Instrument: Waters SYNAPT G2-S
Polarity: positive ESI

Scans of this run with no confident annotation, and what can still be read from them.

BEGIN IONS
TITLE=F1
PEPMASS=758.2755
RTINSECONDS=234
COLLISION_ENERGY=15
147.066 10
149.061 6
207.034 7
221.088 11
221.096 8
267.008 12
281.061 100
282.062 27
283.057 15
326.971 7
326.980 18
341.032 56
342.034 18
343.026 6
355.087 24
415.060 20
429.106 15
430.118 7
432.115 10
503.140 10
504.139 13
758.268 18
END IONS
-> Candidate ion formulas, none certain: C34H49NO16P+ (score 0.33, explains 100%).

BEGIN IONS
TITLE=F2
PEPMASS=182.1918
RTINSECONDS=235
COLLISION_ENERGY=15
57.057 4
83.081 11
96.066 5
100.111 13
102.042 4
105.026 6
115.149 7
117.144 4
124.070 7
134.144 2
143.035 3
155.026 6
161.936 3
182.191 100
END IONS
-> Composition C12H24N+; not identified further. This scan alone may not settle the call.

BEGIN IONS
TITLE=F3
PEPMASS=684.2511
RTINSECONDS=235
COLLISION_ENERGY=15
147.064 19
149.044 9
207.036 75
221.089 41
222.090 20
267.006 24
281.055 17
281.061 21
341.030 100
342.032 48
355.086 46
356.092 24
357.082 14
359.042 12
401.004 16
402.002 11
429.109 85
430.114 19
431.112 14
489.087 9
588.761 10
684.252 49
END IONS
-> Candidate ion formulas, none certain: C31H42NO16+ (score 0.21, explains 97%).

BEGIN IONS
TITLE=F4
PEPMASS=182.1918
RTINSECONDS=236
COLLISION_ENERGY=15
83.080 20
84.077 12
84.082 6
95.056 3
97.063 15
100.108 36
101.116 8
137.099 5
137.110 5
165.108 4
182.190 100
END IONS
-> Composition C12H24N+; not identified further. This scan alone may not settle the call.

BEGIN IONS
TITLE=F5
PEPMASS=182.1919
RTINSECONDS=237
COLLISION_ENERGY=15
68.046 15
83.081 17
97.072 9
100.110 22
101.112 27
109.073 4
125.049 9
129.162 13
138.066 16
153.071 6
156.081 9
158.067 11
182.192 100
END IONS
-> Unassigned.

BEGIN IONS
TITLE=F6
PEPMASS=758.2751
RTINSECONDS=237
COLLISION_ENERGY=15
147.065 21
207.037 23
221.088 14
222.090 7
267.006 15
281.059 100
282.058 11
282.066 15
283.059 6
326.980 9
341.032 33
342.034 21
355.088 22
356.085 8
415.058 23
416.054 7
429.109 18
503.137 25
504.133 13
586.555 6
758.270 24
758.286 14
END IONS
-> No confident match or formula.

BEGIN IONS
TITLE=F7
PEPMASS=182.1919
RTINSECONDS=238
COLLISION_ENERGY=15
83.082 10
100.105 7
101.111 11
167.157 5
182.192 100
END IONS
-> Composition C12H24N+; not identified further. This scan alone may not settle the call.

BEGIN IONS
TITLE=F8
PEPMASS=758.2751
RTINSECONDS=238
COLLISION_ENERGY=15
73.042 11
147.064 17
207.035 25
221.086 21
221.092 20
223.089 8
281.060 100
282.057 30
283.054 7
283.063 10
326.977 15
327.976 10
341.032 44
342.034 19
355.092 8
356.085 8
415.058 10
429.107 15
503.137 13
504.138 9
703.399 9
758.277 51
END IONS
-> Candidate ion formulas, none certain: C34H49NO16P+ (score 0.24, explains 92%).

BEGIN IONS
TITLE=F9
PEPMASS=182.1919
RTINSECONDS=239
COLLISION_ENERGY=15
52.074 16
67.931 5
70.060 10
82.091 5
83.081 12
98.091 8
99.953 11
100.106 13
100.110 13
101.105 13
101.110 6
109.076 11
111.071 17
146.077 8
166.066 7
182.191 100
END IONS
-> Composition C12H24N+; not identified further. This scan alone may not settle the call. Much of the strong signal is not assigned to this ion.

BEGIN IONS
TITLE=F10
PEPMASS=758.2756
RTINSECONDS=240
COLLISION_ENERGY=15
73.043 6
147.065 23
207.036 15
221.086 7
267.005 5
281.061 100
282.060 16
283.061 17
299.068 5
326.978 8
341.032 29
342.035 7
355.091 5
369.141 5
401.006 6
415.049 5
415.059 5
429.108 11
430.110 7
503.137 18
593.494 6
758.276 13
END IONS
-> Candidate ion formulas, none certain: C41H44NO13+ (score 0.10, explains 93%).

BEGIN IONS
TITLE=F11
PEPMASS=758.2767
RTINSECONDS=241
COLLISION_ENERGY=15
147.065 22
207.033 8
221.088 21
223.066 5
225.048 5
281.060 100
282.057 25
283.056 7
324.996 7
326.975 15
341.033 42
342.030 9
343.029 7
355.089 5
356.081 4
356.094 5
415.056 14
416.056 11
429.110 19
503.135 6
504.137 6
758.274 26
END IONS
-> Candidate ion formulas, none certain: C34H49NO16P+ (score 0.33, explains 100%); C41H44NO13+ (score 0.11, explains 96%).

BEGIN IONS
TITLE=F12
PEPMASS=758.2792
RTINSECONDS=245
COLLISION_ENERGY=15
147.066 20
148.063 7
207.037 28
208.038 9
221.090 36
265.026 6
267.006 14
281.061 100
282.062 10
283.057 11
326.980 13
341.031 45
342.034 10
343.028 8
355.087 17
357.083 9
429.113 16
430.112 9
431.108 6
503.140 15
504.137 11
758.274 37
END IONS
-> Candidate ion formulas, none certain: C41H44NO13+ (score 0.15, explains 97%).

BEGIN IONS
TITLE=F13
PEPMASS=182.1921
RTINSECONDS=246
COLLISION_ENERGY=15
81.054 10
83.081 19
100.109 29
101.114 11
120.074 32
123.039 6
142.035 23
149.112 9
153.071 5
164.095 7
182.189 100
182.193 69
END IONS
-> Composition C12H24N+; not identified further. This scan alone may not settle the call.

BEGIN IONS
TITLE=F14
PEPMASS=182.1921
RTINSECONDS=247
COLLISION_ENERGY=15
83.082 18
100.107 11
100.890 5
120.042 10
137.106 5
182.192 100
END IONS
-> Composition C12H24N+; not identified further. This scan alone may not settle the call.

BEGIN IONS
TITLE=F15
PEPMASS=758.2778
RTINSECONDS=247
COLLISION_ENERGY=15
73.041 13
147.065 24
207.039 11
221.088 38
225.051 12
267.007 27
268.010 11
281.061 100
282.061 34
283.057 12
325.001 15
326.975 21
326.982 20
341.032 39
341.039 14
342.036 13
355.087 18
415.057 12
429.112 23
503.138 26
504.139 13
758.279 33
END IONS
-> Low-mass fragments fit 73.041 C2H5N2O+. Candidate ion formulas, none certain: C41H44NO13+ (score 0.16, explains 96%).

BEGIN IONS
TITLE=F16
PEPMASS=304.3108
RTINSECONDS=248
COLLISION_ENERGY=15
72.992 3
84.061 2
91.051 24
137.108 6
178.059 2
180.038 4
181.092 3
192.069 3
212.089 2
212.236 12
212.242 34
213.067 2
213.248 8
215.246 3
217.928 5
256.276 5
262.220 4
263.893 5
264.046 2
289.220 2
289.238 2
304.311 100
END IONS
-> Low-mass fragments fit 72.992 C2HO3+.

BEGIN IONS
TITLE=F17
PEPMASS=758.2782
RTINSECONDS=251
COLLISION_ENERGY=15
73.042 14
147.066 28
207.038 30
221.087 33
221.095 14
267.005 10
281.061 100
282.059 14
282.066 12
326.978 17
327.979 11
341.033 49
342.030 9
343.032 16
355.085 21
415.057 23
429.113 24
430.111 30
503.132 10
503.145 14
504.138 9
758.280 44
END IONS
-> Candidate ion formulas, none certain: C41H44NO13+ (score 0.15, explains 92%).

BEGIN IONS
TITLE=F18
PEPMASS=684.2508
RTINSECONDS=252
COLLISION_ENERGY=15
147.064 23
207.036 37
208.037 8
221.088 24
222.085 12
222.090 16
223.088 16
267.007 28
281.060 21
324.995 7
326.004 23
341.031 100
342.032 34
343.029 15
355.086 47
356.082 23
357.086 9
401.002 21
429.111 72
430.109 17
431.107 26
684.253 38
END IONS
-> Candidate ion formulas, none certain: C31H42NO16+ (score 0.19, explains 96%).

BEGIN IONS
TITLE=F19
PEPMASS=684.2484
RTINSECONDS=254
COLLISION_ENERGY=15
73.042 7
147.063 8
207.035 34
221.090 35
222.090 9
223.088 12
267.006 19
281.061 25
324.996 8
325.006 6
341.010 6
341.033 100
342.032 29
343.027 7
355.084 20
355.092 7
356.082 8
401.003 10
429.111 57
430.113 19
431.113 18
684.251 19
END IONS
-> Candidate ion formulas, none certain: C31H42NO16+ (score 0.34, explains 93%).

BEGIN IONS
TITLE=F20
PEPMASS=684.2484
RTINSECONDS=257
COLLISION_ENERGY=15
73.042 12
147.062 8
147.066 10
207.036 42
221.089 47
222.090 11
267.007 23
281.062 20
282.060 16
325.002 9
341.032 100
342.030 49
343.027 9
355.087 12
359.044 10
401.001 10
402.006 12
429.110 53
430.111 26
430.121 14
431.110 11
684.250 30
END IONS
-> Candidate ion formulas, none certain: C31H42NO16+ (score 0.34, explains 93%).

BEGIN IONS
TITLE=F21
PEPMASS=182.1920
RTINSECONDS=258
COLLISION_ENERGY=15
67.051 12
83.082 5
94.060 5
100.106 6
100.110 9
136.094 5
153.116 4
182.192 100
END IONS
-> Composition C12H24N+; not identified further. This scan alone may not settle the call.

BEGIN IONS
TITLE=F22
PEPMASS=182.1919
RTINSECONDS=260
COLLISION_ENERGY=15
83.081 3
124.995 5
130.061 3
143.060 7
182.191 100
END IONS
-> Composition C12H24N+; not identified further. This scan alone may not settle the call.
